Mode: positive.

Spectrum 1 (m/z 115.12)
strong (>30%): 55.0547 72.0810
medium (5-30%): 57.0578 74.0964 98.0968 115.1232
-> Not annotated. RT = 6.2 min

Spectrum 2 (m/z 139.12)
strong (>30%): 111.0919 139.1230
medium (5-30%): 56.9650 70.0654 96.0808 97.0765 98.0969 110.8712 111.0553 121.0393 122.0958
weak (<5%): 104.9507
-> No annotation. RT = 6.2 min

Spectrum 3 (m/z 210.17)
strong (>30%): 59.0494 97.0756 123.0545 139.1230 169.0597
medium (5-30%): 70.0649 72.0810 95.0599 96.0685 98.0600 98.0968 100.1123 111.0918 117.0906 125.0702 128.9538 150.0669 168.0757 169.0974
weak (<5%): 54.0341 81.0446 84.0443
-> Small ions: 139.1230 C8H15N2+, 111.0918 C6H11N2+, 97.0756 C5H9N2+, 95.0599 C5H7N2+. RT = 6.3 min

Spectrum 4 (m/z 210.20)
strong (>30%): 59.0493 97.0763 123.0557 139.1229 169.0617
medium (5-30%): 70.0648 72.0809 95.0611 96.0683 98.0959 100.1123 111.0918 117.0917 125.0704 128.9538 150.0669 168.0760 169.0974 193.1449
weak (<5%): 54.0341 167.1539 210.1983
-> No annotation. RT = 6.3 min

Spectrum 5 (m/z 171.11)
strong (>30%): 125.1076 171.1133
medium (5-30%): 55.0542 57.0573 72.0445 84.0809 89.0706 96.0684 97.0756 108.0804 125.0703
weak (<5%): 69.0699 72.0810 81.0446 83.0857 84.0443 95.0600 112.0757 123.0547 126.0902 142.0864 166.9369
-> Small ions: 97.0756 C5H9N2+, 89.0706 C3H9N2O+. RT = 6.3 min

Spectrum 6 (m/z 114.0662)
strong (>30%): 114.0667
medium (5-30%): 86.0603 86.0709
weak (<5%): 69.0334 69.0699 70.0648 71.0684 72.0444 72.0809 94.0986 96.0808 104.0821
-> Small ions: 86.0709 C3H8N3+, 86.0603 C4H8NO+, 72.0444 C3H6NO+, 70.0648 C4H8N+, 69.0699 C5H9+, 69.0334 C4H5O+. Possible markers: 70.0648 (proline immonium). RT = 6.3 min

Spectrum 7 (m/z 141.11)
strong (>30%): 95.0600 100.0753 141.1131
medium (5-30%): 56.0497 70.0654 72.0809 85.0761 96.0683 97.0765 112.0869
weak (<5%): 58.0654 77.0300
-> Small ions: 72.0809 C4H10N+. RT = 6.3 min

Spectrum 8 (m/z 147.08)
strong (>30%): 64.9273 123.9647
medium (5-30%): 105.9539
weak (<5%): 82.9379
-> Reads as inorganic or metal-containing ion. (p = 0.80). RT = 6.3 min

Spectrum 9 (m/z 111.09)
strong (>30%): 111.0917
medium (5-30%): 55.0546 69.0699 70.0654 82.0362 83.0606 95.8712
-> Small ions: 83.0606 C4H7N2+, 70.0654 C4H8N+, 69.0699 C5H9+. Possible markers: 70.0654 (proline immonium). RT = 6.4 min

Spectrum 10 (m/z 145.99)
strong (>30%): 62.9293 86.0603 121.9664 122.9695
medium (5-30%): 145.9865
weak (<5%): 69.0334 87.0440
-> Reads as inorganic or metal-containing ion. A better scan would help confirm this. (p = 0.78). RT = 6.4 min

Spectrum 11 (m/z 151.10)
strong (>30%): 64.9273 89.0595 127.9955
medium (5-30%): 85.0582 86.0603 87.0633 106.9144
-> Small ions: 86.0603 C4H8NO+. RT = 6.4 min

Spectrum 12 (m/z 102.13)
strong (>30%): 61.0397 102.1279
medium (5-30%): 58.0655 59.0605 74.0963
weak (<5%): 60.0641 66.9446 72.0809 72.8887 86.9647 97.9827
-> Small ions: 58.0655 C3H8N+. RT = 6.4 min

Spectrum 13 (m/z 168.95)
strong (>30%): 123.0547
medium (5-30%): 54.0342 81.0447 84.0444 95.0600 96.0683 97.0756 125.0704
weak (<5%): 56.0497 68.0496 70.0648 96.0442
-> Unknown. RT = 6.4 min

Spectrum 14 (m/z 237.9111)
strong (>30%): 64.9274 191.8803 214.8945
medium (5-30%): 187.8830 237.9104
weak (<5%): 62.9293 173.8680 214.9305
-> Reads as inorganic or metal-containing ion. (p = 0.80). RT = 6.5 min

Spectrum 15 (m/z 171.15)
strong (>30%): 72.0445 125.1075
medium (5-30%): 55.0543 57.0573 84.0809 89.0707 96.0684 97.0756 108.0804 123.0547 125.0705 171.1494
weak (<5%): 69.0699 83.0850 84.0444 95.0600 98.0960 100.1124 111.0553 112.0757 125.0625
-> Small ions: 125.1075 C7H13N2+, 97.0756 C5H9N2+, 89.0707 C3H9N2O+, 84.0809 C5H10N+, 72.0445 C3H6NO+, 55.0543 C4H7+. RT = 6.5 min

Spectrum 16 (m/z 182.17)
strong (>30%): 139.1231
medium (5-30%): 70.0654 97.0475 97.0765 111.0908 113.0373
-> Unassigned. RT = 6.5 min

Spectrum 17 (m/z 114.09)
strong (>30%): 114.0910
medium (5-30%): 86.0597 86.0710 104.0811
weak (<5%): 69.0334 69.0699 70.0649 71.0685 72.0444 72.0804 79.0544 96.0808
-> Small ions: 96.0808 C6H10N+, 86.0710 C3H8N3+, 86.0597 C4H8NO+, 72.0804 C4H10N+, 72.0444 C3H6NO+, 70.0649 C4H8N+, 69.0699 C5H9+, 69.0334 C4H5O+. RT = 6.5 min

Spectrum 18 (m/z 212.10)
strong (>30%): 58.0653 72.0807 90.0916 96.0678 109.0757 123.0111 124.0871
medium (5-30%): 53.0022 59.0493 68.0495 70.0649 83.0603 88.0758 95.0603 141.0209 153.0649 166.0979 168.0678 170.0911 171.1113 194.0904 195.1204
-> Small ions: 90.0916 C4H12NO+, 88.0758 C4H10NO+, 83.0603 C4H7N2+, 72.0807 C4H10N+, 70.0649 C4H8N+, 68.0495 C4H6N+, 59.0493 C3H7O+, 58.0653 C3H8N+. RT = 6.5 min

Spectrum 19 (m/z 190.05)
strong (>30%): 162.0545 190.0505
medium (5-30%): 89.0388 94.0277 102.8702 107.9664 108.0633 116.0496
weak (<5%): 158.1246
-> Small ions: 116.0496 C8H6N+, 89.0388 C7H5+. RT = 6.5 min

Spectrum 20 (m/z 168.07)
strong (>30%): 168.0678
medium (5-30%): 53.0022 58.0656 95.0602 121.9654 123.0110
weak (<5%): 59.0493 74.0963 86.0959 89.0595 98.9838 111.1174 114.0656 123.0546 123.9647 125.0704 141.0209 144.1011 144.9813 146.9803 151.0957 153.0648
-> Small ions: 95.0602 C5H7N2+, 89.0595 C4H9O2+, 74.0963 C4H12N+, 59.0493 C3H7O+. Possible markers: 89.0595 (polyethylene glycol unit). RT = 6.5 min

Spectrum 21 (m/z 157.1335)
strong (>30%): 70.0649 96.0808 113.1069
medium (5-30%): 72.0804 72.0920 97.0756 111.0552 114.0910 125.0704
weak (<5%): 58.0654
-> Small ions: 114.0910 C6H12NO+, 113.1069 C6H13N2+, 97.0756 C5H9N2+, 96.0808 C6H10N+, 72.0804 C4H10N+, 70.0649 C4H8N+. Possible markers: 70.0649 (proline immonium). RT = 6.6 min

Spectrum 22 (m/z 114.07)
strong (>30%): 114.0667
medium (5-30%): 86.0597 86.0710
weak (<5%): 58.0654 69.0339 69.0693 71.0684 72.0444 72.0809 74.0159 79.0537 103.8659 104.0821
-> Not annotated. RT = 6.6 min

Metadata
Source: Homo sapiens
Mass spectrometer: Q Exactive
Run details: extract: chloroform/methanol/water (1:3:1); material: urine; smoking: ExSmoker; clinical group: resistant hypertension patients; method: pHILIC, Q Exactive, positive mode MS/MS
Study: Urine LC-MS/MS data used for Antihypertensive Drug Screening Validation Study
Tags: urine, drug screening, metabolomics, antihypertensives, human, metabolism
